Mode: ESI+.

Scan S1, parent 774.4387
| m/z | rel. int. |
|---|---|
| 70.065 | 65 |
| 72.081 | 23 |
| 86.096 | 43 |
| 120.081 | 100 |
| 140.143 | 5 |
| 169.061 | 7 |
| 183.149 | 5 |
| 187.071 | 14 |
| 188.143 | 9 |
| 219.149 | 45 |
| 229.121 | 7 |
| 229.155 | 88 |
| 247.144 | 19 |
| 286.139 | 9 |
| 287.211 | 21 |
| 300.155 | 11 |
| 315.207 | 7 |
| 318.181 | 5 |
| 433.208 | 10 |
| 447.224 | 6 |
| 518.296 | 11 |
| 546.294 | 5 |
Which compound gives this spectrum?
C38H60N7O10+; most likely C38H59N7O10 as [M+H]+. No structure assigned. RT = 218 s.
Peak assignments: 70.065 = C4H8N+ | 72.081 = C4H10N+ | 86.096 = C5H12N+ | 120.081 = C8H10N+ | 140.143 = C9H18N+ | 169.061 = C7H9N2O3+ | 183.149 = C10H19N2O+ | 187.071 = C7H11N2O4+ | 188.143 = C13H18N+ | 219.149 = C13H19N2O+ | 229.121 = C15H17O2+ | 229.155 = C11H21N2O3+ | 247.144 = C14H19N2O2+ | 286.139 = C12H20N3O5+ | 287.211 = C18H27N2O+ | 300.155 = C13H22N3O5+ | 315.207 = C19H27N2O2+ | 318.181 = C17H24N3O3+

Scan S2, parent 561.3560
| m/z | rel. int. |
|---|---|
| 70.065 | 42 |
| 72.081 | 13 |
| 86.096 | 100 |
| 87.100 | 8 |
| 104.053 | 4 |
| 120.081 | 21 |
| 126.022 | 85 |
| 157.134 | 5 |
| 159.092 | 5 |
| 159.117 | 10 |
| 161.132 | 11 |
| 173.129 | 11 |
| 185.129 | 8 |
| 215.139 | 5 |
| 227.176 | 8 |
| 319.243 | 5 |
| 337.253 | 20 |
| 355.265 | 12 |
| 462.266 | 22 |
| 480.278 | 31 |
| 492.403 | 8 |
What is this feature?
Tentative composition C28H53N2O7S+. RT = 218 s.
Candidates for C28H49NO7S [M+NH4]+, with the chance of each: 0.10 CCC1C(O)C2C3CCC(C(C)CCC(=O)NCCS(=O)(=O)O)C3(C)CC(O)C2C2(C)CCC(O)CC12 | 0.06 COC1(OC)CCC2(C)C(CC(O)C3C2CCC2(C)C(C(C)CCC(=O)NCCS(=O)(=O)O)CCC32)C1 (in silico) | 0.84 other
Peak assignments: 70.065 = C4H8N+ | 72.081 = C4H10N+ | 86.096 = C5H12N+ | 104.053 = C4H10NS+ | 120.081 = C8H10N+ | 126.022 = C2H8NO3S+ | 157.134 = C8H17N2O+ | 159.092 = C10H11N2+ | 159.117 = C12H15+ | 161.132 = C12H17+ | 173.129 = C8H17N2O2+ | 185.129 = C9H17N2O2+ | 215.139 = C10H19N2O3+ | 227.176 = C12H23N2O2+ | 319.243 = C16H35N2O2S+ | 337.253 = C16H37N2O3S+ | 462.266 = C26H40NO4S+ (loss of C2H13NO3) | 480.278 = C26H42NO5S+ (loss of C2H11NO2)

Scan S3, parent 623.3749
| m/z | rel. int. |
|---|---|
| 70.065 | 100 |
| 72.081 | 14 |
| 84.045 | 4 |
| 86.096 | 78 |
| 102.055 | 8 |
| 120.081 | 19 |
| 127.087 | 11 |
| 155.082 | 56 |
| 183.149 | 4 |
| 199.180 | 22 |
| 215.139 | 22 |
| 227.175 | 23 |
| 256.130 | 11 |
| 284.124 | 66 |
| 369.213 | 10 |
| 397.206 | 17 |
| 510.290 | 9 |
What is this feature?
Tentative composition C30H51N6O8+. This ion alone may not settle the call. RT = 219 s.
Peak assignments: 70.065 = C4H8N+ | 72.081 = C4H10N+ | 84.045 = C4H6NO+ | 86.096 = C5H12N+ | 102.055 = C4H8NO2+ | 120.081 = C8H10N+ | 127.087 = C6H11N2O+ | 155.082 = C7H11N2O2+ | 183.149 = C10H19N2O+ | 199.180 = C11H23N2O+ | 215.139 = C10H19N2O3+ | 227.175 = C12H23N2O2+ | 256.130 = C11H18N3O4+ | 284.124 = C12H18N3O5+ | 369.213 = C17H29N4O5+

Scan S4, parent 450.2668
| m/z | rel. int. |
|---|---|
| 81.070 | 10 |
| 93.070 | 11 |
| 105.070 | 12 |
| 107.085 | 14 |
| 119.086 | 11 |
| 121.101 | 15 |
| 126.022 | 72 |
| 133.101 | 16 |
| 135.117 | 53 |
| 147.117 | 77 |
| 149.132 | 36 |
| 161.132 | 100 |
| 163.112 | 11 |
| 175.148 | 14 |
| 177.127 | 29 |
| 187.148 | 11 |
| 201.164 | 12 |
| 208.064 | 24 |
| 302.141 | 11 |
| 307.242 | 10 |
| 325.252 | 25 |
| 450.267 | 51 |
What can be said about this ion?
[M+H-2H2O]+ of C25H43NO6S; a weak lead is CC(CC(=O)NCCS(=O)(=O)O)C1CCC2C3C(O)CC4CC(O)CCC4(C)C3CCC12C or something close to it. RT = 219 s.
Peak assignments: 81.070 = C6H9+ | 93.070 = C7H9+ | 105.070 = C8H9+ | 107.085 = C8H11+ | 119.086 = C9H11+ | 121.101 = C9H13+ | 126.022 = C2H8NO3S+ | 133.101 = C10H13+ | 135.117 = C10H15+ | 147.117 = C11H15+ | 149.132 = C11H17+ | 161.132 = C12H17+ | 163.112 = C11H15O+ | 175.148 = C13H19+ | 177.127 = C12H17O+ | 187.148 = C14H19+ | 201.164 = C15H21+ | 208.064 = C7H14NO4S+ | 302.141 = C14H24NO4S+ (loss of C11H16) | 307.242 = C23H31+ (loss of C2H9NO4S) | 325.252 = C23H33O+ (loss of C2H7NO3S) | 450.267 = C25H40NO4S+ (precursor)

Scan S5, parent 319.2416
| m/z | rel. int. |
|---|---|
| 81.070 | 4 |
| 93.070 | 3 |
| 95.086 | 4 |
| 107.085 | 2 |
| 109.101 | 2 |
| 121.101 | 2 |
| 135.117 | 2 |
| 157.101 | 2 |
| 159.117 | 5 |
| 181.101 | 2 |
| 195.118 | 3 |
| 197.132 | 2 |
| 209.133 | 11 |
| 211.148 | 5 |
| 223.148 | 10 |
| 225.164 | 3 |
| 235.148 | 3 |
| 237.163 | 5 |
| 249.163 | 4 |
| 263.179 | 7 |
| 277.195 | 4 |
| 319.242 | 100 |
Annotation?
Mass differences fit C3H6 to 277.195, C4H8 to 263.179. Fragments with one fitting formula: 159.117 C12H15+, 157.101 C12H13+, 135.117 C10H15+, 121.101 C9H13+, 109.101 C8H13+, 107.085 C8H11+, 95.086 C7H11+, 93.070 C7H9+, 81.070 C6H9+. RT = 219 s

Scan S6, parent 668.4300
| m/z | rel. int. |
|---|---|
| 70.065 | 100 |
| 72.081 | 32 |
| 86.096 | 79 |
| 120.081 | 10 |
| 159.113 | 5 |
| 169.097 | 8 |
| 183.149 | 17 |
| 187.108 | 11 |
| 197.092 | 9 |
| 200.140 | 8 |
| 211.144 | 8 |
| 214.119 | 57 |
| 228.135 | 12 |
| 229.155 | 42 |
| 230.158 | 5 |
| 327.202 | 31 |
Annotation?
Tentative composition C32H58N7O8+. A better scan would help confirm this. RT = 220 s.
Peak assignments: 70.065 = C4H8N+ | 72.081 = C4H10N+ | 86.096 = C5H12N+ | 120.081 = C8H10N+ | 159.113 = C7H15N2O2+ | 169.097 = C8H13N2O2+ | 183.149 = C10H19N2O+ | 187.108 = C8H15N2O3+ | 197.092 = C9H13N2O3+ | 200.140 = C9H18N3O2+ | 211.144 = C11H19N2O2+ | 214.119 = C9H16N3O3+ | 228.135 = C10H18N3O3+ | 229.155 = C11H21N2O3+

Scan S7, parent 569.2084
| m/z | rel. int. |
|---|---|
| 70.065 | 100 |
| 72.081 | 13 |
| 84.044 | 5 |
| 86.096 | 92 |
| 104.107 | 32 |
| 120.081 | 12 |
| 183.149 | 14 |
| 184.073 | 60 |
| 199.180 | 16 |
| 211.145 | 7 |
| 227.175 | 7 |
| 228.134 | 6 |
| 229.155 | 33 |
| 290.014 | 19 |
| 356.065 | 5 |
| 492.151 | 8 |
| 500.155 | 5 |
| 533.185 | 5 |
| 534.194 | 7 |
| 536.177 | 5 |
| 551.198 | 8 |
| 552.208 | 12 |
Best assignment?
Tentative formulas, best first: C24H33N4O12+ 0.38. Fragments with one fitting formula: 120.081 C8H10N+, 104.107 C5H14NO+, 86.096 C5H12N+, 72.081 C4H10N+, 70.065 C4H8N+. RT = 220 s

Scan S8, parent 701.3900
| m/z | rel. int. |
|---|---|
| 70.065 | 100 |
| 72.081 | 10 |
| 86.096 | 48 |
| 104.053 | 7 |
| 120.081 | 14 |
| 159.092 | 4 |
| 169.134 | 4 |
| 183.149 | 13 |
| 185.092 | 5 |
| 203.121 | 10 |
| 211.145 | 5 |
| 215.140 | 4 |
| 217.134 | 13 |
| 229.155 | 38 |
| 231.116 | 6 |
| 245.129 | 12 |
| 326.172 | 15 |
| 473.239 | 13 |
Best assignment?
Tentative composition C35H53N6O9+. RT = 220 s.
Peak assignments: 70.065 = C4H8N+ | 72.081 = C4H10N+ | 86.096 = C5H12N+ | 120.081 = C8H10N+ | 159.092 = C10H11N2+ | 169.134 = C9H17N2O+ | 183.149 = C10H19N2O+ | 185.092 = C8H13N2O3+ | 211.145 = C11H19N2O2+ | 215.140 = C10H19N2O3+ | 217.134 = C13H17N2O+ | 229.155 = C11H21N2O3+ | 231.116 = C18H15+ | 245.129 = C14H17N2O2+ | 473.239 = C24H33N4O6+

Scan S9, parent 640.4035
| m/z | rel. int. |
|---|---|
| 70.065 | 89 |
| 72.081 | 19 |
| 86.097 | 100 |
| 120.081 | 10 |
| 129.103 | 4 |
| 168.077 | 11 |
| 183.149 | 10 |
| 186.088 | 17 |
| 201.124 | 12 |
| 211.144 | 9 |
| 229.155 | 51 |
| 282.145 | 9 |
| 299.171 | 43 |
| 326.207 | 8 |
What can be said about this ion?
C30H54N7O8+; most likely C30H53N7O8 as [M+H]+. No structure assigned. RT = 221 s.
Peak assignments: 70.065 = C4H8N+ | 72.081 = C4H10N+ | 86.097 = C5H12N+ | 120.081 = C8H10N+ | 168.077 = C7H10N3O2+ | 183.149 = C10H19N2O+ | 186.088 = C7H12N3O3+ | 201.124 = C9H17N2O3+ | 211.144 = C11H19N2O2+ | 229.155 = C11H21N2O3+ | 282.145 = C13H20N3O4+ | 326.207 = C16H28N3O4+

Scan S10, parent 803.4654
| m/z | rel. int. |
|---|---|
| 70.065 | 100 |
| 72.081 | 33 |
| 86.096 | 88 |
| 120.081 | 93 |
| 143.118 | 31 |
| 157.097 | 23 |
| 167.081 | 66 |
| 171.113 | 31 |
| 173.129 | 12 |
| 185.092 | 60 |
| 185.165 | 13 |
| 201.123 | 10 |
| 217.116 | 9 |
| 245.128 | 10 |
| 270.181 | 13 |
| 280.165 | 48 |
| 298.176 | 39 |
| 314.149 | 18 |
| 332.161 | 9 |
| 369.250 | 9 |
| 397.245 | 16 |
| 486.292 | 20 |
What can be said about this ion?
Tentative composition C39H63N8O10+. RT = 221 s.
Peak assignments: 70.065 = C4H8N+ | 72.081 = C4H10N+ | 86.096 = C5H12N+ | 120.081 = C8H10N+ | 143.118 = C7H15N2O+ | 157.097 = C7H13N2O2+ | 167.081 = C8H11N2O2+ | 171.113 = C8H15N2O2+ | 173.129 = C8H17N2O2+ | 185.092 = C8H13N2O3+ | 185.165 = C10H21N2O+ | 201.123 = C9H17N2O3+ | 245.128 = C14H17N2O2+ | 270.181 = C13H24N3O3+ | 280.165 = C14H22N3O3+ | 298.176 = C14H24N3O4+ | 314.149 = C17H20N3O3+ | 486.292 = C22H40N5O7+

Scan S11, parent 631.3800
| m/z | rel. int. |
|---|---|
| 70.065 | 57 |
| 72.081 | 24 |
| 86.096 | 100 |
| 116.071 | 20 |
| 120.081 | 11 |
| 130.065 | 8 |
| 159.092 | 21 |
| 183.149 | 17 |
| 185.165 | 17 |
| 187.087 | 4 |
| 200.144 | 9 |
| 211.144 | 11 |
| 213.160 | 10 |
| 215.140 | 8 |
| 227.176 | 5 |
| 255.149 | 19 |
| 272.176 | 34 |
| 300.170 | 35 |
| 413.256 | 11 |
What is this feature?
Fragments with one fitting formula: 159.092 C10H11N2+, 130.065 C9H8N+, 120.081 C8H10N+, 116.071 C5H10NO2+, 86.096 C5H12N+, 72.081 C4H10N+, 70.065 C4H8N+. RT = 221 s

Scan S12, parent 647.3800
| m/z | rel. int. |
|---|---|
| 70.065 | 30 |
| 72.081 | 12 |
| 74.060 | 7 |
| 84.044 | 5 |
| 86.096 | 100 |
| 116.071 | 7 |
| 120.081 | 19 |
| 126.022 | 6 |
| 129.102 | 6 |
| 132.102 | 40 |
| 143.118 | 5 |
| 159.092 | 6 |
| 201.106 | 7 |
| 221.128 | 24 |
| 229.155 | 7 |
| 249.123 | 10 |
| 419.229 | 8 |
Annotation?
Tentative formulas, best first: C37H51N4O6+ 0.09. Fragments with one fitting formula: 159.092 C10H11N2+, 132.102 C6H14NO2+, 120.081 C8H10N+, 116.071 C5H10NO2+, 86.096 C5H12N+, 84.044 C4H6NO+, 74.060 C3H8NO+, 72.081 C4H10N+, 70.065 C4H8N+. RT = 222 s

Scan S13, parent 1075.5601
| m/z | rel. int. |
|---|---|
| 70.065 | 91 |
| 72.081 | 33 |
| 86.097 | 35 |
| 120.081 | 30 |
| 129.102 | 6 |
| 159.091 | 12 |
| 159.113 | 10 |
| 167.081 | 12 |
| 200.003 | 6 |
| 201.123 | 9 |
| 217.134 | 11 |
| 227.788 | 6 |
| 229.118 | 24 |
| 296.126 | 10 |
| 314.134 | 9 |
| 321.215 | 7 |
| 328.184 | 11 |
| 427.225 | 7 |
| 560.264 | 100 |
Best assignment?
Fragments with one fitting formula: 167.081 C8H11N2O2+, 159.113 C7H15N2O2+, 159.091 C10H11N2+, 120.081 C8H10N+, 86.097 C5H12N+, 72.081 C4H10N+, 70.065 C4H8N+. RT = 222 s

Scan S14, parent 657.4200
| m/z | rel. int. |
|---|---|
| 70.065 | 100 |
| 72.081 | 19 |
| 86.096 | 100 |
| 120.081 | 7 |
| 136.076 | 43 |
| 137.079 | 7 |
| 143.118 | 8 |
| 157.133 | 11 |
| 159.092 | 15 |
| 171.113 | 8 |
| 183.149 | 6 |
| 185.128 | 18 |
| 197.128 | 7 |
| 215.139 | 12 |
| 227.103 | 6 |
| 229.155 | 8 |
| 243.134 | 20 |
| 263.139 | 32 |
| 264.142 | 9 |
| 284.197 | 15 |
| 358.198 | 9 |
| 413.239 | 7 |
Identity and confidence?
Tentative composition C31H57N6O9+. This ion alone may not settle the call. RT = 222 s.
Peak assignments: 70.065 = C4H8N+ | 72.081 = C4H10N+ | 86.096 = C5H12N+ | 120.081 = C8H10N+ | 136.076 = C8H10NO+ | 143.118 = C7H15N2O+ | 157.133 = C8H17N2O+ | 159.092 = C10H11N2+ | 171.113 = C8H15N2O2+ | 183.149 = C10H19N2O+ | 185.128 = C9H17N2O2+ | 197.128 = C10H17N2O2+ | 215.139 = C10H19N2O3+ | 227.103 = C10H15N2O4+ | 229.155 = C11H21N2O3+ | 243.134 = C11H19N2O4+ | 263.139 = C14H19N2O3+ | 284.197 = C14H26N3O3+ | 358.198 = C16H28N3O6+ | 413.239 = C19H33N4O6+

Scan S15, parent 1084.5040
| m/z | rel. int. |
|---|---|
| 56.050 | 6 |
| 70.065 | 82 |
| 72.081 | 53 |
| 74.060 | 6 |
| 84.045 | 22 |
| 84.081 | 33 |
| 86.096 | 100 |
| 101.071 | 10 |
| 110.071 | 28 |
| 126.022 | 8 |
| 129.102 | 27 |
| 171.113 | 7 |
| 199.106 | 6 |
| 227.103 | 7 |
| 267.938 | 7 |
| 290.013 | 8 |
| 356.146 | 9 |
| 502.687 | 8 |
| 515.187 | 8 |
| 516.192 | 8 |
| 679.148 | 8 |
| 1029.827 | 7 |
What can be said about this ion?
Fragments with one fitting formula: 110.071 C5H8N3+, 101.071 C4H9N2O+, 86.096 C5H12N+, 84.081 C5H10N+, 84.045 C4H6NO+, 74.060 C3H8NO+, 72.081 C4H10N+, 70.065 C4H8N+, 56.050 C3H6N+. RT = 223 s

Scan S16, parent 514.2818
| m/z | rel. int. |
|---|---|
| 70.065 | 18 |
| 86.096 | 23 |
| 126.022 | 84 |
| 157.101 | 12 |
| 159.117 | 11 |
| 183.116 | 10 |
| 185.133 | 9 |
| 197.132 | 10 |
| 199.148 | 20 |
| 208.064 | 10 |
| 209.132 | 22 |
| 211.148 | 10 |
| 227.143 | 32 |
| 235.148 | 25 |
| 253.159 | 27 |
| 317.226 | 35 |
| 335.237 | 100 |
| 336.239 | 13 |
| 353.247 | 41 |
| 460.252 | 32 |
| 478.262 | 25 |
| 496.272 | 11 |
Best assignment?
Tentatively 7-oxo-taurodeoxycholate, CC(CCC(=O)NCCS(=O)(=O)O)C1CCC2C3C(=O)CC4CC(O)CCC4(C)C3CC(O)C12C (C26H43NO7S, [M+H]+). RT = 223 s.
Candidates for C26H43NO7S [M+H]+, with the chance of each: 0.55 7-oxo-taurodeoxycholate, CC(CCC(=O)NCCS(=O)(=O)O)C1CCC2C3C(=O)CC4CC(O)CCC4(C)C3CC(O)C12C | 0.45 other
Peak assignments: 70.065 = C4H8N+ | 86.096 = C5H12N+ | 126.022 = C2H8NO3S+ | 157.101 = C12H13+ | 159.117 = C12H15+ | 183.116 = C14H15+ | 185.133 = C14H17+ | 197.132 = C15H17+ | 199.148 = C15H19+ | 208.064 = C7H14NO4S+ | 209.132 = C16H17+ | 211.148 = C16H19+ | 227.143 = C16H19O+ | 235.148 = C18H19+ | 253.159 = C18H21O+ | 317.226 = C24H29+ (loss of C2H15NO7S) | 335.237 = C24H31O+ (loss of C2H13NO6S) | 353.247 = C24H33O2+ (loss of C2H11NO5S) | 460.252 = C26H38NO4S+ (loss of 3 H2O) | 478.262 = C26H40NO5S+ (loss of 2 H2O) | 496.272 = C26H42NO6S+ (loss of H2O)

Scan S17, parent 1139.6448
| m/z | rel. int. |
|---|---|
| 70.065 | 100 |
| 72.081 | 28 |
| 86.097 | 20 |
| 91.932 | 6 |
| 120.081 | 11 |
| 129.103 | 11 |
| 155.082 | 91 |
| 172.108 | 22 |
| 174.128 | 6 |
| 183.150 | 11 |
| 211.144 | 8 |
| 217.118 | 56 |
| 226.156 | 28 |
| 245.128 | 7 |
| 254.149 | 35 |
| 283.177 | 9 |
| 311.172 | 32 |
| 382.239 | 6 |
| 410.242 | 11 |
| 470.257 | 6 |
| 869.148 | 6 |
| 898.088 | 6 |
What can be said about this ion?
Fragments with one fitting formula: 174.128 C12H16N+, 155.082 C7H11N2O2+, 120.081 C8H10N+, 86.097 C5H12N+, 72.081 C4H10N+, 70.065 C4H8N+. RT = 224 s

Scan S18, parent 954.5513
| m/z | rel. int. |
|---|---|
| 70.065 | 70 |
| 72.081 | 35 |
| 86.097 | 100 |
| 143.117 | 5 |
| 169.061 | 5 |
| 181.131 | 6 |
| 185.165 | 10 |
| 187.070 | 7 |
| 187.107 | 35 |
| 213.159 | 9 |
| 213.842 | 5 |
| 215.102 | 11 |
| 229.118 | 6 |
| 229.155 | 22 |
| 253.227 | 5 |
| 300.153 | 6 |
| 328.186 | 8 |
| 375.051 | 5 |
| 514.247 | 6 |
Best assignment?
C44H76N9O14+; most likely C44H75N9O14 as [M+H]+. No structure assigned. RT = 224 s.
Peak assignments: 70.065 = C4H8N+ | 72.081 = C4H10N+ | 86.097 = C5H12N+ | 143.117 = C7H15N2O+ | 169.061 = C7H9N2O3+ | 185.165 = C10H21N2O+ | 187.107 = C8H15N2O3+ | 215.102 = C9H15N2O4+ | 229.118 = C10H17N2O4+ | 229.155 = C11H21N2O3+ | 253.227 = C15H29N2O+ | 300.153 = C9H18N9O3+ | 328.186 = C15H26N3O5+

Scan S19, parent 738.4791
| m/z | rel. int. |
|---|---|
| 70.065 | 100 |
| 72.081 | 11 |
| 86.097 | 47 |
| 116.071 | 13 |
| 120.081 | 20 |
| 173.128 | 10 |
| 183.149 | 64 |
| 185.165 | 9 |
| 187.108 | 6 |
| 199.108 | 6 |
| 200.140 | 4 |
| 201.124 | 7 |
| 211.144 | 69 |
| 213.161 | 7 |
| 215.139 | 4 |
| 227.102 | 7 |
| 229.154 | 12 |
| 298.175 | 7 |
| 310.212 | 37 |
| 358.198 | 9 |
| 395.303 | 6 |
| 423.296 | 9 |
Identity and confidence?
C36H64N7O9+; most likely C36H63N7O9 as [M+H]+. No structure assigned. RT = 224 s.
Peak assignments: 70.065 = C4H8N+ | 72.081 = C4H10N+ | 86.097 = C5H12N+ | 116.071 = C5H10NO2+ | 120.081 = C8H10N+ | 173.128 = C8H17N2O2+ | 183.149 = C10H19N2O+ | 185.165 = C10H21N2O+ | 187.108 = C8H15N2O3+ | 199.108 = C9H15N2O3+ | 200.140 = C9H18N3O2+ | 201.124 = C9H17N2O3+ | 211.144 = C11H19N2O2+ | 213.161 = C11H21N2O2+ | 215.139 = C10H19N2O3+ | 227.102 = C10H15N2O4+ | 229.154 = C11H21N2O3+ | 298.175 = C14H24N3O4+ | 310.212 = C16H28N3O3+

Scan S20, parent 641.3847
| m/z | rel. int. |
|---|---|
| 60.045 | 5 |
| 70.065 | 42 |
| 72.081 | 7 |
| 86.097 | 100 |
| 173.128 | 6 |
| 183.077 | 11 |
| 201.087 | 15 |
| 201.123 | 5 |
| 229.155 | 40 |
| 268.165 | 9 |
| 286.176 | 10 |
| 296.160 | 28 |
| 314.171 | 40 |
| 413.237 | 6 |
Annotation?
C30H53N6O9+; most likely C30H52N6O9 as [M+H]+. No structure assigned. RT = 224 s.
Peak assignments: 60.045 = C2H6NO+ | 70.065 = C4H8N+ | 72.081 = C4H10N+ | 86.097 = C5H12N+ | 173.128 = C8H17N2O2+ | 183.077 = C8H11N2O3+ | 201.087 = C8H13N2O4+ | 201.123 = C9H17N2O3+ | 229.155 = C11H21N2O3+ | 268.165 = C13H22N3O3+ | 286.176 = C13H24N3O4+ | 296.160 = C14H22N3O4+ | 314.171 = C14H24N3O5+

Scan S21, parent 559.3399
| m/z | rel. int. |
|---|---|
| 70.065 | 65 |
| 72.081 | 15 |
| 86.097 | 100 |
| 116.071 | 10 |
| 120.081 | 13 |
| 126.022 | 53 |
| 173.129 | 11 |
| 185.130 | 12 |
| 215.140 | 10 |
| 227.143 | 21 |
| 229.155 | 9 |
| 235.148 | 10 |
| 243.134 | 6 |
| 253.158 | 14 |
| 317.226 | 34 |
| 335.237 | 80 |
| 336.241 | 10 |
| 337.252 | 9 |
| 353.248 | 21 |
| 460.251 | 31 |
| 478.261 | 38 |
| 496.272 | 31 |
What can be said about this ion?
Tentative formulas, best first: C28H51N2O7S+ 0.08. Fragments with one fitting formula: 120.081 C8H10N+, 116.071 C5H10NO2+, 86.097 C5H12N+, 72.081 C4H10N+, 70.065 C4H8N+. RT = 225 s

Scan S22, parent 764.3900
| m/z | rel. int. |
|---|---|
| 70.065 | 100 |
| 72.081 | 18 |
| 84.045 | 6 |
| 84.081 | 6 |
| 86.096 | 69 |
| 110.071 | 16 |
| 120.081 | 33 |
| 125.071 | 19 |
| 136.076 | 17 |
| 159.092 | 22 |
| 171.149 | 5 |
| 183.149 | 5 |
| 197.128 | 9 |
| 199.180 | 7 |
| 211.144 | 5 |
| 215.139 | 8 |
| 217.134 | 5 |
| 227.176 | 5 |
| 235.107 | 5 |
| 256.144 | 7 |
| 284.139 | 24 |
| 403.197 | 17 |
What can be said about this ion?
Fragments with one fitting formula: 171.149 C9H19N2O+, 159.092 C10H11N2+, 136.076 C8H10NO+, 125.071 C6H9N2O+, 120.081 C8H10N+, 110.071 C5H8N3+, 86.096 C5H12N+, 84.081 C5H10N+, 84.045 C4H6NO+, 72.081 C4H10N+, 70.065 C4H8N+. RT = 225 s

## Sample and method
Species: Mus musculus
Instrument: Q Exactive
Preparation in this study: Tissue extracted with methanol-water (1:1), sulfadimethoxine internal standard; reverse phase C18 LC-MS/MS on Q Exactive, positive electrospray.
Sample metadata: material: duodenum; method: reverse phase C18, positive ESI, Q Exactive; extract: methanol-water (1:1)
Title: ABX 3D Mouse Plates 1-16
